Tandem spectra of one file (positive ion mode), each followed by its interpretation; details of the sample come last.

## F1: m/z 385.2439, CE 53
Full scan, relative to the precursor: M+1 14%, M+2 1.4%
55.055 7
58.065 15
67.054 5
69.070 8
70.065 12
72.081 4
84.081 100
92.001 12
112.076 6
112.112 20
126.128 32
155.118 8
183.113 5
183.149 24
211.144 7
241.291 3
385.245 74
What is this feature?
By mass alone: 155.118 C8H15N2O+, 126.128 C8H16N+, 112.112 C7H14N+, 112.076 C6H10NO+, 84.081 C5H10N+, 70.065 C4H8N+, 69.070 C5H9+, 58.065 C3H8N+, 55.055 C4H7+. Formula candidates: C18H33N4O5+ (score 0.24, explains 80%). It comes off at 67 s.

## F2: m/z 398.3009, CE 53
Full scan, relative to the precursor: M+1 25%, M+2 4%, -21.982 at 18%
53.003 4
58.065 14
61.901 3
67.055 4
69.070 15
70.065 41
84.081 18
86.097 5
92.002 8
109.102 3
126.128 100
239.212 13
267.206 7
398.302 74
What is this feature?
Formula candidates: C21H40N3O4+ (score 0.77, explains 82%). Top candidate: [M+H]+ of C21H39N3O4. Assuming C21H40N3O4+: fragments: 239.212 C14H27N2O+, 126.128 C8H16N+, 86.097 C5H12N+, 84.081 C5H10N+, 70.065 C4H8N+, 69.070 C5H9+, 67.055 C5H7+, 58.065 C3H8N+. It comes off at 83 s.

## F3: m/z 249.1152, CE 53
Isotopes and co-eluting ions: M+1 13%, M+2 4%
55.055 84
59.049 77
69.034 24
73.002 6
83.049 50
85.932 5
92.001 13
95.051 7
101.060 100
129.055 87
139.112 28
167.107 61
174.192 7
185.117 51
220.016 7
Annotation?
Formula candidates: C11H21O4S+ (score 0.86, explains 81%). Top candidate: [M+H]+ of C11H20O4S. Assuming C11H21O4S+: fragments: 185.117 C10H17O3+, 167.107 C10H15O2+, 139.112 C9H15O+, 129.055 C6H9O3+, 101.060 C5H9O2+, 83.049 C5H7O+, 69.034 C4H5O+, 59.049 C3H7O+, 55.055 C4H7+. It comes off at 86 s.

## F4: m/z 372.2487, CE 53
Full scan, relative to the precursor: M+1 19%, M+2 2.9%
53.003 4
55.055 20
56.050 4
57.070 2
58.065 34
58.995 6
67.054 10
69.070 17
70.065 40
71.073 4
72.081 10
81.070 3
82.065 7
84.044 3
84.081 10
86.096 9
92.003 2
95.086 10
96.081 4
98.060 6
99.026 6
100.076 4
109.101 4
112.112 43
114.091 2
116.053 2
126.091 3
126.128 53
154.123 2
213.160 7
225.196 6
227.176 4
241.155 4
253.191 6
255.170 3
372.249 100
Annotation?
Formula candidates: C18H34N3O5+ (score 0.89, explains 93%). Top candidate: [M+H]+ of C18H33N3O5. Assuming C18H34N3O5+: fragments: 255.170 C13H23N2O3+, 253.191 C14H25N2O2+, 241.155 C12H21N2O3+, 227.176 C12H23N2O2+, 225.196 C13H25N2O+, 213.160 C11H21N2O2+, 154.123 C9H16NO+, 126.128 C8H16N+, 126.091 C7H12NO+, 114.091 C6H12NO+, 112.112 C7H14N+, 109.101 C8H13+, 100.076 C5H10NO+, 98.060 C5H8NO+, 96.081 C6H10N+, 95.086 C7H11+, 86.096 C5H12N+, 84.081 C5H10N+, 84.044 C4H6NO+, 82.065 C5H8N+, 81.070 C6H9+, 72.081 C4H10N+, 70.065 C4H8N+, 69.070 C5H9+, 67.054 C5H7+, 58.065 C3H8N+, 57.070 C4H9+, 56.050 C3H6N+, 55.055 C4H7+, 53.003 C3HO+. It comes off at 90 s.

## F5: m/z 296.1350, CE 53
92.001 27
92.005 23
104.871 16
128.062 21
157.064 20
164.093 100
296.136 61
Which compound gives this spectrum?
[M+H]+ of C12H17N5O4, probably N6,N6-Dimethyladenosine, CN(C)c1ncnc2c1ncn2C1OC(CO)C(O)C1O. This scan alone may not settle the call. It comes off at 99 s.
Chance of each structure for C12H17N5O4 [M+H]+: 71% N6,N6-Dimethyladenosine, CN(C)c1ncnc2c1ncn2C1OC(CO)C(O)C1O; 29% other
Peak formulas, by exact mass: 296.136 C12H18N5O4+ precursor; 164.093 C7H10N5+; 92.001 C4N2O+•

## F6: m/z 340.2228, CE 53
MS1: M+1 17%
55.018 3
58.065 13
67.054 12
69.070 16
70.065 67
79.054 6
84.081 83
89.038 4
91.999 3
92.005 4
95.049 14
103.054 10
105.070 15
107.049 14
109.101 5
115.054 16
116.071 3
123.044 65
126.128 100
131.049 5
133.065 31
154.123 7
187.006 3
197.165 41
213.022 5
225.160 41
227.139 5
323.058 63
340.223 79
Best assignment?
Formula candidates: C17H30N3O4+ (score 0.84, explains 92%). Top candidate: [M+H]+ of C17H29N3O4. Assuming C17H30N3O4+: peaks explained: 227.139 C11H19N2O3+, 225.160 C12H21N2O2+, 197.165 C11H21N2O+, 154.123 C9H16NO+, 133.065 C9H9O+, 131.049 C9H7O+, 126.128 C8H16N+, 123.044 C7H7O2+, 115.054 C9H7+, 109.101 C8H13+, 107.049 C7H7O+, 105.070 C8H9+, 103.054 C8H7+, 95.049 C6H7O+, 89.038 C7H5+, 84.081 C5H10N+, 79.054 C6H7+, 70.065 C4H8N+, 69.070 C5H9+, 67.054 C5H7+, 58.065 C3H8N+. It comes off at 100 s.

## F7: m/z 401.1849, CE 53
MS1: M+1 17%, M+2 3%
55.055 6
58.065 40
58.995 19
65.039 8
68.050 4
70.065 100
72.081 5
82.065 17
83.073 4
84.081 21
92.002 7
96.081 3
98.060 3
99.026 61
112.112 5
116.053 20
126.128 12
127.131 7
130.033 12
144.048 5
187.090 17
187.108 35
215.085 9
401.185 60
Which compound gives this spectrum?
By mass alone: 126.128 C8H16N+, 84.081 C5H10N+, 82.065 C5H8N+, 70.065 C4H8N+, 65.039 C5H5+, 58.065 C3H8N+, 55.055 C4H7+. Formula candidates: C17H29N4O5S+ (score 0.42, explains 93%). It comes off at 102 s.

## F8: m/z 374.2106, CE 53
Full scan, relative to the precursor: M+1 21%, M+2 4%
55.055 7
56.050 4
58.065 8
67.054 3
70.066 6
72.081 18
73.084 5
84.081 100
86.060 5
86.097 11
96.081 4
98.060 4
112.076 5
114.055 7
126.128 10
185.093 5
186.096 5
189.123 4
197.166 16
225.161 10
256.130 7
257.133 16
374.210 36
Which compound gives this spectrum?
Likely formula C16H28N4O6 ([M+H]+, ion C16H29N4O6+). The selected precursor is its M+1 isotope peak. It comes off at 112 s.

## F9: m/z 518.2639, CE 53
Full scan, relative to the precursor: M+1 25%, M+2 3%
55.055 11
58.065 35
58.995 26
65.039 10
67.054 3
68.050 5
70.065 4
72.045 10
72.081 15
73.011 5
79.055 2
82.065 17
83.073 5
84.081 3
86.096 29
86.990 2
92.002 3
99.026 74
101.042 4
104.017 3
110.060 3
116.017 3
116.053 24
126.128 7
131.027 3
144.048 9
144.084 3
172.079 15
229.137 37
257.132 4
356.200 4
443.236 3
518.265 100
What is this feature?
By mass alone: 126.128 C8H16N+, 86.096 C5H12N+, 82.065 C5H8N+, 72.081 C4H10N+, 72.045 C3H6NO+, 70.065 C4H8N+, 68.050 C4H6N+, 65.039 C5H5+, 58.065 C3H8N+, 55.055 C4H7+. Formula candidates: C31H37FN3OS+ (score 0.40, explains 97%). It comes off at 119 s.

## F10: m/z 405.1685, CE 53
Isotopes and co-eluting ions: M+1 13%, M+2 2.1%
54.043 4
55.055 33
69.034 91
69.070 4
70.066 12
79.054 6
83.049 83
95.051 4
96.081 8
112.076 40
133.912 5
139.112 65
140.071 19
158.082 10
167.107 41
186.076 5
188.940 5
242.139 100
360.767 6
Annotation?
Formula candidates: C17H29N2O7S+ (score 0.62, explains 87%). Top candidate: [M+H]+ of C17H28N2O7S. Assuming C17H29N2O7S+: peaks explained: 242.139 C12H20NO4+, 186.076 C8H12NO4+, 167.107 C10H15O2+, 158.082 C7H12NO3+, 140.071 C7H10NO2+, 139.112 C9H15O+, 112.076 C6H10NO+, 96.081 C6H10N+, 83.049 C5H7O+, 79.054 C6H7+, 70.066 C4H8N+, 69.070 C5H9+, 69.034 C4H5O+, 55.055 C4H7+. It comes off at 149 s.

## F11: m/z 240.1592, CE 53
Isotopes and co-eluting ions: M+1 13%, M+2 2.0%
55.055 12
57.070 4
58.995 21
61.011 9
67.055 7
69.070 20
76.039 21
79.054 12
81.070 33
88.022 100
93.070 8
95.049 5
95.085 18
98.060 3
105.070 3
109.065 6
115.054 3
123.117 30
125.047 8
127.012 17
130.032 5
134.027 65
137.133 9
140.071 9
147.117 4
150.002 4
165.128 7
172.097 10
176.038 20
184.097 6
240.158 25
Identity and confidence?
Best ion formula, uncertain: C13H22NO3+. This spectrum alone may not be enough to confirm it. Much of the strong signal is not assigned to this ion. It comes off at 213 s.

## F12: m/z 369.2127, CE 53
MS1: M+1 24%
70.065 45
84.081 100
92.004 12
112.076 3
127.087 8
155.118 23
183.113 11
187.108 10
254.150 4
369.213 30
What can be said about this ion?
By mass alone: 155.118 C8H15N2O+, 127.087 C6H11N2O+, 84.081 C5H10N+, 70.065 C4H8N+. Formula candidates: C17H29N4O5+ (score 0.13, explains 88%). It comes off at 284 s.

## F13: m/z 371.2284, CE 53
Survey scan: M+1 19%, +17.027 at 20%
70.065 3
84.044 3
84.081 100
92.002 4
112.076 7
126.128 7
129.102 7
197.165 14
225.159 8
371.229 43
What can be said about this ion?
Best ion formula, uncertain: C17H31N4O5+. This spectrum alone may not be enough to confirm it. It comes off at 295 s.
Peak formulas, by exact mass: 371.229 C17H31N4O5+ precursor; 225.159 C12H21N2O2+; 197.165 C11H21N2O+; 129.102 C6H13N2O+; 126.128 C8H16N+; 112.076 C6H10NO+; 84.081 C5H10N+

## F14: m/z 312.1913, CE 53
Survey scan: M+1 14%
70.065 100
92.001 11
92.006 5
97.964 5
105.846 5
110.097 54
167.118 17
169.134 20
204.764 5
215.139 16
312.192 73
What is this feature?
Best ion formula, uncertain: C15H26N3O4+. It comes off at 295 s.
Chance of each structure for C15H25N3O4 [M+H]+: 21% Pro-Pro-Val, CC(C)C(NC(=O)C1CCCN1C(=O)C1CCCN1)C(=O)O; 79% other
Peak formulas, by exact mass: 312.192 C15H26N3O4+ precursor; 215.139 C10H19N2O3+; 169.134 C9H17N2O+; 167.118 C9H15N2O+; 110.097 C7H12N+; 92.001 C4N2O+•; 70.065 C4H8N+

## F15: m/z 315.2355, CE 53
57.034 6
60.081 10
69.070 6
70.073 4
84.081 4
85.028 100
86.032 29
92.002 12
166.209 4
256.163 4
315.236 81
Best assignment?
Best ion formula, uncertain: C17H32NO4+. The selected precursor is its M+1 isotope peak. It comes off at 337 s.

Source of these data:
Source: Mus musculus
MS platform: Thermo Q Exactive Orbitrap
Study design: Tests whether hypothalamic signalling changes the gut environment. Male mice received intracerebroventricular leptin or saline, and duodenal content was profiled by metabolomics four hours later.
Material: duodenum intestinal content
Time: 4 h after injection
Dose: 3 µg per mouse
Treatment: intracerebroventricular leptin
This injection: treatment group: Leptin
Study: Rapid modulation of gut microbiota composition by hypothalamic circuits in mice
